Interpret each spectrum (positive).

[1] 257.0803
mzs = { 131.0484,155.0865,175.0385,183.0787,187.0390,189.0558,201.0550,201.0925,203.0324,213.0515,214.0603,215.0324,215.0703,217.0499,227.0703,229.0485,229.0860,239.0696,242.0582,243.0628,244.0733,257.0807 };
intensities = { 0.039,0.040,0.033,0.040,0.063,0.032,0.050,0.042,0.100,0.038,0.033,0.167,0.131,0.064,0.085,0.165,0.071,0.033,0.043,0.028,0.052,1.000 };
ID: Ion formula C15H13O4+; adduct and structure open. May be an in-source fragment. Retention 9.2 min.

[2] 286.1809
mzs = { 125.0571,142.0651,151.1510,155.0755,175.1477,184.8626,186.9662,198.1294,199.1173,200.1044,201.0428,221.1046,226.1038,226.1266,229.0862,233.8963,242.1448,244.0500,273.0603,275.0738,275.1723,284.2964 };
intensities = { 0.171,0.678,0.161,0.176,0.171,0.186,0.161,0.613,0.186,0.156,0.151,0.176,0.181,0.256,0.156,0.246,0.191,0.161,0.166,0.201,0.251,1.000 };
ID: Ion formula C18H24NO2+; adduct and structure open. A better scan would help confirm this. Much of the strong signal is not assigned to this ion. Retention 10.3 min.

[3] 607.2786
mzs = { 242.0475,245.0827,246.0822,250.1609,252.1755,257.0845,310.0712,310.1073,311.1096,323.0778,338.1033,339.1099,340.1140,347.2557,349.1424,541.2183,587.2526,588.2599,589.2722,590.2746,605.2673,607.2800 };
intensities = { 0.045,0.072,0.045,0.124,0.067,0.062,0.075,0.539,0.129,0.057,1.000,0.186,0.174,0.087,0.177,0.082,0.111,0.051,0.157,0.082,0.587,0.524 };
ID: Ion formula probably C37H39N2O6+. (p = 0.74). Retention 9.8 min.
Peaks:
252.1755 C18H22N+
310.0712 C17H12NO5+
310.1073 C18H16NO4+
338.1033 C19H16NO5+
339.1099 C19H17NO5+•
607.2800 C37H39N2O6+ precursor

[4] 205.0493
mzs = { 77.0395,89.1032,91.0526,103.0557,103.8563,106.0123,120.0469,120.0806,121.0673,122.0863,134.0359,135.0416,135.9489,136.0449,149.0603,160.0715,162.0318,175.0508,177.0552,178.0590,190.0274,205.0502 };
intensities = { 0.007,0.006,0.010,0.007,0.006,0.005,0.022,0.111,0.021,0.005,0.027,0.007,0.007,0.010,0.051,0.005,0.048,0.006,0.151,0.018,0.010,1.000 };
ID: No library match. No confident formula. Precursor loses CO to 177.0552. Retention 6.1 min.

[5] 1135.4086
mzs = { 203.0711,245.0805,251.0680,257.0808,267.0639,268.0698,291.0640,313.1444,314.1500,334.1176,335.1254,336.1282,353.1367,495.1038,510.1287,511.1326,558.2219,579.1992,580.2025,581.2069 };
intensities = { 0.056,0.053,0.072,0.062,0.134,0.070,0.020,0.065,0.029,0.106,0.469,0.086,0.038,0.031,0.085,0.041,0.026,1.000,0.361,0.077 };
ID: Ion formula C66H64NaO16+; adduct and structure open. This ion alone may not settle the call. Much of the strong signal is not assigned to this ion. Retention 8.0 min.

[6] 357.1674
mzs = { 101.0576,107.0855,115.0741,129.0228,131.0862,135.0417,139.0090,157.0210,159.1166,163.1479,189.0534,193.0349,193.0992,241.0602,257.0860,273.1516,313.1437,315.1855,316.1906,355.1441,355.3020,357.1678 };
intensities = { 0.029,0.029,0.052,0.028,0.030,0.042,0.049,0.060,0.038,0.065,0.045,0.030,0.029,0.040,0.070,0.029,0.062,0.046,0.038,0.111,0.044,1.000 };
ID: Ion formula probably C19H26NaO5+. Retention 7.7 min.

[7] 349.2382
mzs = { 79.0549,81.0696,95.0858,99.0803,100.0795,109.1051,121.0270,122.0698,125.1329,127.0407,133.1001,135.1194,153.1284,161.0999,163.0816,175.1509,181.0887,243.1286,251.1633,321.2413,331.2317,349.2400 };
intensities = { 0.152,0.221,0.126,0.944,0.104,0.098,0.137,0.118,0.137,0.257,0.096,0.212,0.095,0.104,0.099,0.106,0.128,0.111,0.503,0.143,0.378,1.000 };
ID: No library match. No confident formula. Low-mass fragments fit 125.1329 C9H17+, 99.0803 C6H11O+, 95.0858 C7H11+, 81.0696 C6H9+. Retention 7.7 min.

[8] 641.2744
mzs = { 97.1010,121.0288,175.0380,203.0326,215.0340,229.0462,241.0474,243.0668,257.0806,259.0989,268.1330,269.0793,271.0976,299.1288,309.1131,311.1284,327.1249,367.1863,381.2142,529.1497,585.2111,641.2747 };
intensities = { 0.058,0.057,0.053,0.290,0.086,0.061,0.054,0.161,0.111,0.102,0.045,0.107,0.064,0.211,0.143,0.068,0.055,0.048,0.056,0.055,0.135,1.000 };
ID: Ion formula probably C38H41O9+. Retention 8.7 min.

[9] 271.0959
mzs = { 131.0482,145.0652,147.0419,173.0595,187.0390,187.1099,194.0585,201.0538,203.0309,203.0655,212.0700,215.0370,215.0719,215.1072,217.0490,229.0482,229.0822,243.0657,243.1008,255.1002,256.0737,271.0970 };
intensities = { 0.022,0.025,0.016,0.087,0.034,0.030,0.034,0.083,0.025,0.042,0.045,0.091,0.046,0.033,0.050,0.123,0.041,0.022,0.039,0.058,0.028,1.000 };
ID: Ion formula C16H15O4+; adduct and structure open. A better scan would help confirm this. Retention 9.2 min.

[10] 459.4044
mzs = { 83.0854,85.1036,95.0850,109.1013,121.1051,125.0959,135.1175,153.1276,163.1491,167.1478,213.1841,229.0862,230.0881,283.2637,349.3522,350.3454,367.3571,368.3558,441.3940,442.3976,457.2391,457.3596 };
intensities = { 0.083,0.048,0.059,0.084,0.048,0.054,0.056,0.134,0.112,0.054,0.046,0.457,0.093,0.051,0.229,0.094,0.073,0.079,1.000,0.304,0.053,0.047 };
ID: Tentatively the lipid MG 24:0;O (C27H54O5, [M+H]+). (p = 0.52). Retention 10.3 min.
Peaks:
83.0854 C6H11+
95.0850 C7H11+
109.1013 C8H13+
125.0959 C8H13O+
135.1175 C10H15+
153.1276 C10H17O+
163.1491 C12H19+
213.1841 C13H25O2+
283.2637 C18H35O2+ loss of C9H20O3
367.3571 C24H47O2+ loss of C3H8O3
441.3940 C27H53O4+ loss of H2O

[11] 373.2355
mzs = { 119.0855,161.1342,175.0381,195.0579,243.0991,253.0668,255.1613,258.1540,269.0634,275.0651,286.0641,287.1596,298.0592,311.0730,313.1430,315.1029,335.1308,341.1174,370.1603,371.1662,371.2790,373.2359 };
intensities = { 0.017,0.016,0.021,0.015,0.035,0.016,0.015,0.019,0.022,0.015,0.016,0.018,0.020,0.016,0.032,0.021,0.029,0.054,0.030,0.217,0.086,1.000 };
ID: Ion formula probably C21H34NaO4+. Retention 7.5 min.

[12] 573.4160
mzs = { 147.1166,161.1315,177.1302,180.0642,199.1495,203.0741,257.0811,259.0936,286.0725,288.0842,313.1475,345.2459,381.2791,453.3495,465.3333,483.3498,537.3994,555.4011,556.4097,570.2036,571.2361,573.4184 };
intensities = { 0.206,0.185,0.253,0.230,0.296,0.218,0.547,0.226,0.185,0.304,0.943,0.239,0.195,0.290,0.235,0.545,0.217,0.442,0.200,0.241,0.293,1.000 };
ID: Ion formula probably C35H57O6+. A better scan would help confirm this. Retention 7.6 min.

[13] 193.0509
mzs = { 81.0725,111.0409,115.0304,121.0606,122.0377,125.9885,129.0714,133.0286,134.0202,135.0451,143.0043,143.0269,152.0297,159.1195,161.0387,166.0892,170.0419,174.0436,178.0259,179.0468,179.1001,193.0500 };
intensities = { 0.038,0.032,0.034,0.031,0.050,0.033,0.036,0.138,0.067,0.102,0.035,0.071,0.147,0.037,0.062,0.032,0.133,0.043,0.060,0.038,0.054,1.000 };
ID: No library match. No confident formula. Precursor loses C2H4O2 to 133.0286. Retention 7.6 min.

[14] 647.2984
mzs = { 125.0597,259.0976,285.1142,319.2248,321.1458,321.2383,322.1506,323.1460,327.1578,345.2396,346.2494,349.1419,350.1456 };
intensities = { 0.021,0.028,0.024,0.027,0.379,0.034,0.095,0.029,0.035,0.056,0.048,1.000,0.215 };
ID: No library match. No confident formula. Retention 8.1 min.

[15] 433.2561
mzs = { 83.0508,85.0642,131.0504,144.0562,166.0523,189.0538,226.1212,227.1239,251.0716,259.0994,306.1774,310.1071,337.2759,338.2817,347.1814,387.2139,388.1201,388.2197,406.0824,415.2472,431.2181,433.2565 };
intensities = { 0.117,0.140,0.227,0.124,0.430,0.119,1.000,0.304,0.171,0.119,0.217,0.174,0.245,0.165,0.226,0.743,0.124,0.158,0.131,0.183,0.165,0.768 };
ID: Ion formula probably C23H38NaO6+. Retention 7.5 min.

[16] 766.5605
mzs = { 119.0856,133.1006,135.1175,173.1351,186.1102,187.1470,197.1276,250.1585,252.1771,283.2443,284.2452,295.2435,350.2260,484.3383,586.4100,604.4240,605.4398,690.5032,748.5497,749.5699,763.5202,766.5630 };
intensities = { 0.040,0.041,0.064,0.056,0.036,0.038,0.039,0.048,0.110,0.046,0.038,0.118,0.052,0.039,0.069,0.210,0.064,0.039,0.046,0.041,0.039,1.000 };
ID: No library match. No confident formula. Precursor loses H2O to 748.5497. Low-mass fragments fit 119.0856 C9H11+. Retention 10.6 min.

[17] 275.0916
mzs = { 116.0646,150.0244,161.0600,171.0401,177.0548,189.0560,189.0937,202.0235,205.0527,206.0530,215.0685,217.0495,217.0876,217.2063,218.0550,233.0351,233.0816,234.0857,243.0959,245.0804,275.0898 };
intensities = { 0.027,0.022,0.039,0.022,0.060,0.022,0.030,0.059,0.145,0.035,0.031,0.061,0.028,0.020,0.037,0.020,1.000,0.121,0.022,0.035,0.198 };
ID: Ion formula probably C15H15O5+. The call may need more than this one scan. (p = 0.61). Retention 8.2 min.
Peaks:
177.0548 C10H9O3+ loss of C5H6O2
217.0495 C12H9O4+ loss of C3H6O
233.0816 C13H13O4+ loss of C2H2O
275.0898 C15H15O5+ precursor
Possible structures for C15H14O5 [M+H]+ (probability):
CC(=O)CC(=O)c1c(C)cc2cc(O)cc(O)c2c1O, p=9%
3,6,9-trihydroxy-3,7-dimethyl-2H-benzo[f]chromen-1-one, Cc1cc(O)cc2c3c(cc(O)c12)OC(C)(O)CC3=O, p=3%
not listed, p=88%

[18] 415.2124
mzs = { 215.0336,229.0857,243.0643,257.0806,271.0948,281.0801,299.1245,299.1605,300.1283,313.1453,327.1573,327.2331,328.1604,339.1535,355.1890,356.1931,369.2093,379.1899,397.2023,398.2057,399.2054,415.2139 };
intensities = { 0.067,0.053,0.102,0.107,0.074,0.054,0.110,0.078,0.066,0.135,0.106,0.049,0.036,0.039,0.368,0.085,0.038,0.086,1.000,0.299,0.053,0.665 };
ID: Ion formula probably C24H31O6+. This ion alone may not settle the call. Retention 7.4 min.

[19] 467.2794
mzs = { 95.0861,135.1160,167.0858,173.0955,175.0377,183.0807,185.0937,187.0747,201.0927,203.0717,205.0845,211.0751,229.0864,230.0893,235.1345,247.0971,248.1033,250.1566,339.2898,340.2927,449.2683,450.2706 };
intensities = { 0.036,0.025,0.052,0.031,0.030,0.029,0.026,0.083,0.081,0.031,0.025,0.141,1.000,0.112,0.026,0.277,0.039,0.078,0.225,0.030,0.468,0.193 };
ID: Ion formula probably C29H39O5+. (p = 0.67). Retention 8.9 min.
Peaks:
167.0858 C13H11+
187.0747 C12H11O2+
211.0751 C14H11O2+
229.0864 C14H13O3+
247.0971 C14H15O4+
449.2683 C29H37O4+ loss of H2O

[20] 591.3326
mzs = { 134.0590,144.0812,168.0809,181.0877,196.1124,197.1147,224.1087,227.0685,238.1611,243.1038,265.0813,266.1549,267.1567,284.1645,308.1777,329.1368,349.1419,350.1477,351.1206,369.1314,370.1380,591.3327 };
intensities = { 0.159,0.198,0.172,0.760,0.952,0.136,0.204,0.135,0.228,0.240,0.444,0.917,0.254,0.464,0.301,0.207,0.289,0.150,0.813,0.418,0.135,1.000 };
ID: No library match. No confident formula. Low-mass fragments fit 144.0812 C10H10N+. Retention 6.4 min.

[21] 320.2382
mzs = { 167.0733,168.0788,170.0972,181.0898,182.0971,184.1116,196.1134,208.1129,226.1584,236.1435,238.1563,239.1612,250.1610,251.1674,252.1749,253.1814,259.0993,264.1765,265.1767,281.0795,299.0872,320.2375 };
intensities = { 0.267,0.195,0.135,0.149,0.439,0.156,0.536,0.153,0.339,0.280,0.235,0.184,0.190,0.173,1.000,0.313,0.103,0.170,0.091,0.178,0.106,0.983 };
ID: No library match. No confident formula. Precursor loses C4H8 to 264.1765, C5H8 to 252.1749. Retention 9.7 min.

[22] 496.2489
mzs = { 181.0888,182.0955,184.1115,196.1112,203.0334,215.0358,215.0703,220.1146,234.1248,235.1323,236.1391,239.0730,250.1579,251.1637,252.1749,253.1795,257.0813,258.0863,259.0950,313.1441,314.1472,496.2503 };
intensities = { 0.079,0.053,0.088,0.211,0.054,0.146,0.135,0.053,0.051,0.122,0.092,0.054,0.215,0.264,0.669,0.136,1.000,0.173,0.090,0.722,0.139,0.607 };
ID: Ion formula probably C32H34NO4+. (p = 0.53). Retention 9.0 min.
Peaks:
184.1115 C13H14N+
203.0334 C11H7O4+
215.0703 C13H11O3+
235.1323 C14H19O3+
251.1637 C15H23O3+
252.1749 C18H22N+
257.0813 C15H13O4+
313.1441 C19H21O4+ loss of C13H13N
496.2503 C32H34NO4+ precursor

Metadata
Species: Citrus sinensis
MS platform: maXis 4G
Study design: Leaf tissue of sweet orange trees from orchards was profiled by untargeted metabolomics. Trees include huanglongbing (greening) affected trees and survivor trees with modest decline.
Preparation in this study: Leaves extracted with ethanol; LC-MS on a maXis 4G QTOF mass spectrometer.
Method: maXis 4G LC-MS
Extract: ethanol
Material: leaf
Project: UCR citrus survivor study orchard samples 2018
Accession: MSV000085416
